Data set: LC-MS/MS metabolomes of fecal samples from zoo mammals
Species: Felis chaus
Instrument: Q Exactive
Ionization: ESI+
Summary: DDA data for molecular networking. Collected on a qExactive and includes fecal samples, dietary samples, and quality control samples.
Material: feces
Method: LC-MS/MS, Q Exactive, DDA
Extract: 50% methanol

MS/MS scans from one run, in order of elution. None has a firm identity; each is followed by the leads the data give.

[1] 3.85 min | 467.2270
150.0549 / 100 [C8H8NO2+] | 301.1541 / 70 [C17H21N2O3+ (C8H10N2O2 lost)] | 281.1281 / 42 [C17H17N2O2+ (C8H14N2O3 lost)] | 159.0917 / 26 [C10H11N2+] | 152.0706 / 21 [C8H10NO2+] | 130.0651 / 16 [C9H8N+] | 318.1798 / 12 | 144.0805 / 11 [C10H10N+] | 263.1181 / 9 [C17H15N2O+] | 185.0709 / 8 [C11H9N2O+] | 132.0802 / 8 [C9H10N+] | 86.0965 / 7 [C5H12N+] | 336.1337 / 7 [C19H18N3O3+ (C6H13NO2 lost)] | 273.1587 / 6 [C16H21N2O2+ (C9H10N2O3 lost)] | 126.0915 / 6 [C7H12NO+] | 319.1072 / 5 [C19H15N2O3+ (C6H16N2O2 lost)] | 170.0598 / 5 [C11H8NO+] | 343.1641 / 5 [C19H23N2O4+ (C6H8N2O lost)] | 301.0971 / 4 | 318.1230 / 4 [C19H16N3O2+ (C6H15NO3 lost)] | 344.1721 / 4 | 323.1235 / 4 | 249.1022 / 2 | 324.1053 / 2 | 141.1020 / 2 | 83.0855 / 2 | 157.0762 / 2 | 323.2374 / 2 | 430.1965 / 2 | 305.1138 / 2 | 290.1279 / 1 | 275.1165 / 1 | 305.2253 / 1 | 395.2932 / 1 | 206.0807 / 1 | 331.1647 / 1
Ion formula probably C25H31N4O5+.

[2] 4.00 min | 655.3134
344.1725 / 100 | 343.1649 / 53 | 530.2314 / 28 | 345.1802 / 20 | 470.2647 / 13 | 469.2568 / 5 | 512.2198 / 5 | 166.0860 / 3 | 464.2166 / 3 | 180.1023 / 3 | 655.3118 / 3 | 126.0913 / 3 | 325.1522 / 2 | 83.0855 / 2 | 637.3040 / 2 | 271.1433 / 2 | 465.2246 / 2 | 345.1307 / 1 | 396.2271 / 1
Candidate ion formulas, none certain: C34H47N4O7S+, score 0.18.

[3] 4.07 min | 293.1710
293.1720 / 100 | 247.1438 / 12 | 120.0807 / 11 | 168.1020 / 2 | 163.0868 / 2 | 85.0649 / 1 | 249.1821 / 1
Low-mass fragments fit 85.0649 C5H9O+.
